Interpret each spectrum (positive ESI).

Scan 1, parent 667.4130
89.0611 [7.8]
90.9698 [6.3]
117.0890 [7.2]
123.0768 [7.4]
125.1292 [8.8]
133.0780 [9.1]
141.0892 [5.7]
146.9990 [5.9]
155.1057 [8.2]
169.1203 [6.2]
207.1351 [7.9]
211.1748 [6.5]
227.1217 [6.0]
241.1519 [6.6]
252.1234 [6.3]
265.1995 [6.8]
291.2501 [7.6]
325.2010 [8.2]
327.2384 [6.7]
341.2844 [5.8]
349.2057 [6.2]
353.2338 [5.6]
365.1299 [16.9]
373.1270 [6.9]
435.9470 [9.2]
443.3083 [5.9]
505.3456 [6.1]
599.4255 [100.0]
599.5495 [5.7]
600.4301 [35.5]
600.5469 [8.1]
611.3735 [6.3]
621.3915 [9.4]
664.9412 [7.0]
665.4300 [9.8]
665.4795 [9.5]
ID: Tentative composition C38H60NaO8+. A better scan would help confirm this. Estimated probability 0.63. It comes off at 9.9 min.
Fragment ions: m/z 123.0768 C6H12NaO+; m/z 155.1057 C9H15O2+; m/z 169.1203 C8H18NaO2+; m/z 207.1351 C11H20NaO2+; m/z 265.1995 C13H29O5+; m/z 325.2010 C18H29O5+; m/z 341.2844 C24H37O+; m/z 373.1270 C20H21O7+

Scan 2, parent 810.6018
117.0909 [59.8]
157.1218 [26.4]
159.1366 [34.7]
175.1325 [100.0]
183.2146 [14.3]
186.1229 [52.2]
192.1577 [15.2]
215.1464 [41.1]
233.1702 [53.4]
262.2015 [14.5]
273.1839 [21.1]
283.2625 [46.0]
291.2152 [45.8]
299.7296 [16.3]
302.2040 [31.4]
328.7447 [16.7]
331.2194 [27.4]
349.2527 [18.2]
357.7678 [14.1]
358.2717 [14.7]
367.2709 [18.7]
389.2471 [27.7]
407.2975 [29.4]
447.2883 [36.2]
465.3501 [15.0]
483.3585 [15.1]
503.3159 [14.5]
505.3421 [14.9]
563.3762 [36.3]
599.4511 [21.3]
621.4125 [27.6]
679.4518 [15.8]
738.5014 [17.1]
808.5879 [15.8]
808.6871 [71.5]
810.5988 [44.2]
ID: Tentatively the lipid PC 38:4 (C46H84NO8P, [M+H]+). A better scan would help confirm this. Estimated probability 0.66. It comes off at 9.9 min.
Fragment ions: m/z 117.0909 C6H13O2+; m/z 157.1218 C9H17O2+; m/z 159.1366 C9H19O2+; m/z 175.1325 C9H19O3+; m/z 262.2015 C13H28NO4+; m/z 273.1839 C18H25O2+; m/z 283.2625 C18H35O2+; m/z 291.2152 C15H31O5+; m/z 349.2527 C25H33O+; m/z 358.2717 C23H36NO2+; m/z 367.2709 C21H37NO4+•; m/z 389.2471 C27H33O2+; m/z 447.2883 C26H42NO3P+•; m/z 465.3501 C28H50O3P+; m/z 483.3585 C28H52O4P+; m/z 505.3421 C30H50O4P+; m/z 621.4125 C35H60NO6P+•; m/z 679.4518 C38H66NO7P+•; m/z 738.5014 C41H73NO8P+; m/z 810.5988 C46H85NO8P+ (precursor)

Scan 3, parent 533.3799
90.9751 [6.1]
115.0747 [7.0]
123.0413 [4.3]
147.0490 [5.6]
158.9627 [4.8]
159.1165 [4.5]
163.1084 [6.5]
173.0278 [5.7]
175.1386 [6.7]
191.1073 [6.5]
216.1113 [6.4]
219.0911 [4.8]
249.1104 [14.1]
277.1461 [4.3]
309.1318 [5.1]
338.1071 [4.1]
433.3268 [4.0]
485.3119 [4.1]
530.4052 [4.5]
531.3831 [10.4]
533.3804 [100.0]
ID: Tentative composition C30H54NaO6+. Another ion of the same compound would help confirm this. It comes off at 10.0 min.

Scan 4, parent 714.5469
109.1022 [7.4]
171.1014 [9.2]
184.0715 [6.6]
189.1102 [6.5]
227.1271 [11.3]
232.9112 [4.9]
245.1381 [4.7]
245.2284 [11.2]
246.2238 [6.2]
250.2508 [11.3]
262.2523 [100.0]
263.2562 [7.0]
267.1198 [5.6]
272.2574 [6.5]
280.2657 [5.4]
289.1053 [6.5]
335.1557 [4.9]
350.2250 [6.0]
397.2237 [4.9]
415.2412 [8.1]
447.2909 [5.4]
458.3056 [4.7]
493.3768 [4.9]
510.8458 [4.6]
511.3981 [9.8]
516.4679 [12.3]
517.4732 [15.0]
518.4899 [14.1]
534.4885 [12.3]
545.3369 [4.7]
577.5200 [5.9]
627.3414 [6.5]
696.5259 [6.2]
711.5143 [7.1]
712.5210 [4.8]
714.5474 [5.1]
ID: Probably HexCer 34:2;O3, C40H75NO9, as [M+H]+. Estimated probability 0.74. It comes off at 10.1 min.
Fragment ions: m/z 171.1014 C9H15O3+; m/z 227.1271 C12H19O4+; m/z 245.1381 C12H21O5+; m/z 262.2523 C18H32N+; m/z 272.2574 C16H34NO2+; m/z 289.1053 C16H17O5+; m/z 511.3981 C30H55O6+; m/z 516.4679 C38H60+•; m/z 517.4732 C38H61+; m/z 518.4899 C34H64NO2+; m/z 534.4885 C34H64NO3+; m/z 577.5200 C37H69O4+; m/z 714.5474 C40H76NO9+ (precursor)

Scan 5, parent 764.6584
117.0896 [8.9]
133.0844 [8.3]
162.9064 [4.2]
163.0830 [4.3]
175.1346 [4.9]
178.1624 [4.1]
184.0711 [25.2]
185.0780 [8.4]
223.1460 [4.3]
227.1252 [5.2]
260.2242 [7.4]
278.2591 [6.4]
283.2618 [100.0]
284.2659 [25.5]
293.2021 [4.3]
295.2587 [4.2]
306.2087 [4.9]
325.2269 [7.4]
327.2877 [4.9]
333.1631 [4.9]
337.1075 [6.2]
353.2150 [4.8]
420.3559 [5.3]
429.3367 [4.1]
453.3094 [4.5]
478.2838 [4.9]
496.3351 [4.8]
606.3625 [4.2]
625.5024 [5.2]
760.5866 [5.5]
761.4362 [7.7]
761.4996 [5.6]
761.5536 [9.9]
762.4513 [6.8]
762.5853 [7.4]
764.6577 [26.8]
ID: Tentative composition C43H90NO9+. A better scan would help confirm this. Estimated probability 0.72. It comes off at 10.1 min.
Candidates for C43H86O9 [M+NH4]+, with the chance of each: CCCCCCCCCCCCCCCC(=O)OCCOCCOCCOCCOCCOCCOCCOCCCCCCCCCCCCC, p=0.34; something else, p=0.66
Fragment ions: m/z 283.2618 C18H35O2+; m/z 327.2877 C20H39O3+; m/z 353.2150 C16H33O8+; m/z 764.6577 C43H90NO9+ (precursor)

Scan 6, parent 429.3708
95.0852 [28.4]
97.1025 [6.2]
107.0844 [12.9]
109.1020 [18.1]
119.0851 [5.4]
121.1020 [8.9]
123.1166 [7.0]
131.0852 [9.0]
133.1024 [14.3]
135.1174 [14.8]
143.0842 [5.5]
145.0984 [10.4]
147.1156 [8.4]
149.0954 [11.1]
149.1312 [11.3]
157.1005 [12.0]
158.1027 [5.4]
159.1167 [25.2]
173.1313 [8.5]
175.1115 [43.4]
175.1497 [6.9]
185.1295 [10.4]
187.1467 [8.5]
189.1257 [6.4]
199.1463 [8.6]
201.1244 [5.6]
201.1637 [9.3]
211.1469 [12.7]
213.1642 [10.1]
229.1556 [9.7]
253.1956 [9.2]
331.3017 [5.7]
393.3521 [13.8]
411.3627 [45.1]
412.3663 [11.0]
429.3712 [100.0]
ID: [M+H]+ of C29H48O2; a weak lead is CCC(CCC(C)C1CCC2C3C(=O)C=C4CC(O)CCC4(C)C3CCC12C)C(C)C or something close to it. Estimated probability 0.50. It comes off at 10.1 min.
Candidates for C29H48O2 [M+H]+, with the chance of each: CCC(CCC(C)C1CCC2C3C(=O)C=C4CC(O)CCC4(C)C3CCC12C)C(C)C, p=0.24; 6alpha-hydroxystigmast-4-en-3-one, CCC(CCC(C)C1CCC2C3CC(O)C4=CC(=O)CCC4(C)C3CCC12C)C(C)C, p=0.10; CCC(CCC(C)C1CCC2C3C(C=O)=C4CC(O)CCC4(C)C3CCC12C)C(C)C, p=0.05; something else, p=0.61
Fragment ions: m/z 95.0852 C7H11+; m/z 107.0844 C8H11+; m/z 119.0851 C9H11+; m/z 123.1166 C9H15+; m/z 131.0852 C10H11+; m/z 135.1174 C10H15+; m/z 143.0842 C11H11+; m/z 147.1156 C11H15+; m/z 149.0954 C10H13O+; m/z 149.1312 C11H17+; m/z 157.1005 C12H13+; m/z 159.1167 C12H15+; m/z 173.1313 C13H17+; m/z 175.1115 C12H15O+; m/z 187.1467 C14H19+; m/z 201.1637 C15H21+; m/z 211.1469 C16H19+; m/z 213.1642 C16H21+; m/z 393.3521 C29H45+; m/z 411.3627 C29H47O+; m/z 429.3712 C29H49O2+ (precursor)

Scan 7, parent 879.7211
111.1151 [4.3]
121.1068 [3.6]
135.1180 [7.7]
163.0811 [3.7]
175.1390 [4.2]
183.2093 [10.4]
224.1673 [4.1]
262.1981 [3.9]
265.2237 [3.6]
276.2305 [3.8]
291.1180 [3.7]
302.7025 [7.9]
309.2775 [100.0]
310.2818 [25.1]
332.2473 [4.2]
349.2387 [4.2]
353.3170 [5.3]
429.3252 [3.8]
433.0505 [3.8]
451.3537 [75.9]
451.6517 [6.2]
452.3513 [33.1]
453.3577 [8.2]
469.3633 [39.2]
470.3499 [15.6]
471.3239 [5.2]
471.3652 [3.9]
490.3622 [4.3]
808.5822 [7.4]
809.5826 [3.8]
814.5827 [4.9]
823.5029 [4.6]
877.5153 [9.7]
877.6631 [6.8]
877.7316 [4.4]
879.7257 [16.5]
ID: Tentative composition C58H96NaO4+. A better scan would help confirm this. Estimated probability 0.82. It comes off at 10.1 min.
Fragment ions: m/z 183.2093 C13H27+; m/z 309.2775 C20H37O2+; m/z 469.3633 C29H50NaO3+; m/z 470.3499 C32H47NaO+•; m/z 879.7257 C58H96NaO4+ (precursor)

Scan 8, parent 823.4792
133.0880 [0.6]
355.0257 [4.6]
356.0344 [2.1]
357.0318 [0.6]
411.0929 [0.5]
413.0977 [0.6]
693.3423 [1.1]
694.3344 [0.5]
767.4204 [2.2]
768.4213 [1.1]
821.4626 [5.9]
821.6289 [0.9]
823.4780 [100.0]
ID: Tentative composition C42H72NaO14+. A better scan would help confirm this. Estimated probability 0.85. It comes off at 10.2 min.
Fragment ions: m/z 355.0257 C12H12NaO11+; m/z 356.0344 C12H13NaO11+•; m/z 411.0929 C18H19O11+; m/z 693.3423 C34H54NaO13+; m/z 767.4204 C38H64NaO14+; m/z 823.4780 C42H72NaO14+ (precursor)

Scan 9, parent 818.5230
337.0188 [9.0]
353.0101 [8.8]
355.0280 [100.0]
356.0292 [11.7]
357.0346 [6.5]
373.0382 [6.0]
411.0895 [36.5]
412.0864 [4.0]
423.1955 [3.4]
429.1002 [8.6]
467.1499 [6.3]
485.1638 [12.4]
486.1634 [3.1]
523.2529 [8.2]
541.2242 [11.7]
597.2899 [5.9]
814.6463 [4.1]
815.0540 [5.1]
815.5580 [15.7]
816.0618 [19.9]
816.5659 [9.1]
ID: Tentative composition C42H76NO14+. Another ion of the same compound would help confirm this. Estimated probability 0.79. It comes off at 10.2 min.
Fragment ions: m/z 337.0188 C14H9O10+; m/z 355.0280 C14H11O11+; m/z 373.0382 C14H13O12+; m/z 411.0895 C18H19O11+; m/z 412.0864 C17H18NO11+; m/z 429.1002 C18H21O12+

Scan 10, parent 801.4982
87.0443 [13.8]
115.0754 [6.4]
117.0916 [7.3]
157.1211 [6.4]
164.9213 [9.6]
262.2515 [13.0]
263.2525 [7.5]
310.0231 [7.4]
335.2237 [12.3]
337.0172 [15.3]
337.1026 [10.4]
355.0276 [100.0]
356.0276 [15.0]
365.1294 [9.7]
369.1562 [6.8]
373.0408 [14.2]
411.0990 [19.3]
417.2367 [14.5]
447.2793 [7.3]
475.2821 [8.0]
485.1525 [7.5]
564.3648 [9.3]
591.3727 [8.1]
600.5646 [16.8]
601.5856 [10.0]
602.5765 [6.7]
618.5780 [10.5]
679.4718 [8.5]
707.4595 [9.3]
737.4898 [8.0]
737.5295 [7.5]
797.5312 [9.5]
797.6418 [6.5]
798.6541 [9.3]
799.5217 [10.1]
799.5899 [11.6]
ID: Tentative composition C42H73O14+. A better scan would help confirm this. Estimated probability 0.83. It comes off at 10.2 min.
Fragment ions: m/z 87.0443 C4H7O2+; m/z 115.0754 C6H11O2+; m/z 117.0916 C6H13O2+; m/z 157.1211 C9H17O2+; m/z 337.0172 C14H9O10+; m/z 355.0276 C14H11O11+; m/z 365.1294 C11H25O13+; m/z 373.0408 C14H13O12+; m/z 591.3727 C30H55O11+

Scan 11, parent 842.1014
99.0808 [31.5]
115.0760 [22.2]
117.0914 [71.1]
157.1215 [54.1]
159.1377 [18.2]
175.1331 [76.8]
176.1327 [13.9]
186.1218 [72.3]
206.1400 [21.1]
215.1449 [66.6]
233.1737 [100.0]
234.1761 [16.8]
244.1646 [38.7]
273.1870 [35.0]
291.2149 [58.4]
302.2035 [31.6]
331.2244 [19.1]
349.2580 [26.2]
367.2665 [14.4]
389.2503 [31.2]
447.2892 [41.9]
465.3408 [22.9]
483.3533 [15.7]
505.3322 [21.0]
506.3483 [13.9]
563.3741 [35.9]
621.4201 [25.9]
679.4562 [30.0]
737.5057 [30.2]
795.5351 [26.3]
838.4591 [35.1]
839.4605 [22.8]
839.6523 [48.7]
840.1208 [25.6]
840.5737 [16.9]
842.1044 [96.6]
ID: Low-mass fragments fit 159.1377 C9H19O2+, 117.0914 C6H13O2+, 99.0808 C6H11O+. It comes off at 10.2 min.

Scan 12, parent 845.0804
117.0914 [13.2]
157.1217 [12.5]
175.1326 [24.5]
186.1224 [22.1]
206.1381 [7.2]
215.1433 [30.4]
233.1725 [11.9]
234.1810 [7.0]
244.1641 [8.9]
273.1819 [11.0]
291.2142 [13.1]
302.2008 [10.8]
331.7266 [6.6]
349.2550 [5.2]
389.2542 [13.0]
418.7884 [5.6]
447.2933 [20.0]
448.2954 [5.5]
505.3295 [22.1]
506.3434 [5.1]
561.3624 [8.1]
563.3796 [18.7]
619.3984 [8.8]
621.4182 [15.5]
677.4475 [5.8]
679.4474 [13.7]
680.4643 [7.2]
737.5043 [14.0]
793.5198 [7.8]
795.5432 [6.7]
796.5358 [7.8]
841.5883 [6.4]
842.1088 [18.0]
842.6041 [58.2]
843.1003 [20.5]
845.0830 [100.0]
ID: Low-mass fragments fit 117.0914 C6H13O2+. It comes off at 10.2 min.

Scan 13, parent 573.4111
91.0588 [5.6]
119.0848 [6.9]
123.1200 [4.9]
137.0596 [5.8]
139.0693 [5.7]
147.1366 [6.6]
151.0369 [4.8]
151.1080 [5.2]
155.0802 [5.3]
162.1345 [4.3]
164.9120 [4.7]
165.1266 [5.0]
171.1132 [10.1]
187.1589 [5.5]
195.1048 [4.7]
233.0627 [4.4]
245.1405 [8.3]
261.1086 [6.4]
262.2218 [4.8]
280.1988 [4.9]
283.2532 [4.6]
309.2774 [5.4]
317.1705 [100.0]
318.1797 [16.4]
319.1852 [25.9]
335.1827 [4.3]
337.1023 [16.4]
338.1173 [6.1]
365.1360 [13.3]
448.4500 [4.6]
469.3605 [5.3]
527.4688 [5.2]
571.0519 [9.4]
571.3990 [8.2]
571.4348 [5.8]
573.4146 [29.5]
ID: Tentative composition C33H58NaO6+. Estimated probability 0.74. It comes off at 10.2 min.
Fragment ions: m/z 119.0848 C9H11+; m/z 137.0596 C8H9O2+; m/z 147.1366 C8H19O2+; m/z 151.0369 C6H8NaO3+; m/z 151.1080 C8H16NaO+; m/z 165.1266 C11H17O+; m/z 261.1086 C13H18NaO4+; m/z 309.2774 C20H37O2+; m/z 317.1705 C17H26NaO4+; m/z 318.1797 C17H27NaO4+•; m/z 573.4146 C33H58NaO6+ (precursor)

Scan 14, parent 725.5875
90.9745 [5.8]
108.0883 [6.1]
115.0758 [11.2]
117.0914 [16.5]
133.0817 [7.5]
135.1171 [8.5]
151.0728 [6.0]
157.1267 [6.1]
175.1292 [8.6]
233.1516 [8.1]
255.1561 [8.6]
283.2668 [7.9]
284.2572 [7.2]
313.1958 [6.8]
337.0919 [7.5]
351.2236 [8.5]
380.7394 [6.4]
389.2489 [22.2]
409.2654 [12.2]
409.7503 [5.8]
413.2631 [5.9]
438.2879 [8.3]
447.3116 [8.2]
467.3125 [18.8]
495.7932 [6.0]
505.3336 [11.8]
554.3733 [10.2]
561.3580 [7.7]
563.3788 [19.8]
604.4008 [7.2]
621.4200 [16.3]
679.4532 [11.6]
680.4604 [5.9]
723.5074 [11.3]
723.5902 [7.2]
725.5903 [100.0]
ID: Tentative composition C41H82NaO8+. Another ion of the same compound would help confirm this. It comes off at 10.2 min.

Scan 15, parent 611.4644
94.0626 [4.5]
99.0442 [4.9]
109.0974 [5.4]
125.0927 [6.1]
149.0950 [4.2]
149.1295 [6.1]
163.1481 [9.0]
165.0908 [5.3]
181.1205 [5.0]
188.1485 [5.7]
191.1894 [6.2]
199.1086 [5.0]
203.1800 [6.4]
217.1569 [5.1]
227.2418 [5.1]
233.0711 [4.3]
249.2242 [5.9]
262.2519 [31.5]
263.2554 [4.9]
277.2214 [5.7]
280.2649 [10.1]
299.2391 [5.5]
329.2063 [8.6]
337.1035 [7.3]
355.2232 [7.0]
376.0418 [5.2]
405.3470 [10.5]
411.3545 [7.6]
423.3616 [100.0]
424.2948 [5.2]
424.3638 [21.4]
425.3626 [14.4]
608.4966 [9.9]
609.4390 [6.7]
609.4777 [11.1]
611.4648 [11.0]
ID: Tentative composition C39H63O5+. A better scan would help confirm this. Estimated probability 0.82. It comes off at 10.3 min.
Fragment ions: m/z 99.0442 C5H7O2+; m/z 149.0950 C10H13O+; m/z 163.1481 C12H19+; m/z 165.0908 C10H13O2+; m/z 217.1569 C15H21O+; m/z 423.3616 C30H47O+; m/z 425.3626 C26H49O4+; m/z 611.4648 C39H63O5+ (precursor)

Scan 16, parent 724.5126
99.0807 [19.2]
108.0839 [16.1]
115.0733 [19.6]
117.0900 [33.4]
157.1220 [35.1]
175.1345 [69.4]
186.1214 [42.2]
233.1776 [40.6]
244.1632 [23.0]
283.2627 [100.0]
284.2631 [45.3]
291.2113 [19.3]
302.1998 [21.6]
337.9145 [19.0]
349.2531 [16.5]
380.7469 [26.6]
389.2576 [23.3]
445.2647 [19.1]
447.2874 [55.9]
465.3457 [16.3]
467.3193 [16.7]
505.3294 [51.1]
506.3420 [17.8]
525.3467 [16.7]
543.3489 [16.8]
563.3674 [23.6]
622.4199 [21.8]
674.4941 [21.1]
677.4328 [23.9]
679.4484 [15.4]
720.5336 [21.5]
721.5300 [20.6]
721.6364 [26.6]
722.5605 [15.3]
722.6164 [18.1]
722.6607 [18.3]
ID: Low-mass fragments fit 157.1220 C9H17O2+, 99.0807 C6H11O+. It comes off at 10.3 min.

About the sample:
Species: Homo sapiens
Instrument: maXis
Study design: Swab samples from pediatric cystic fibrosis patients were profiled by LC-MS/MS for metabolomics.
Method: maXis LC-MS/MS
Clinical group: pediatric cystic fibrosis
Title: Pediatric CF samples
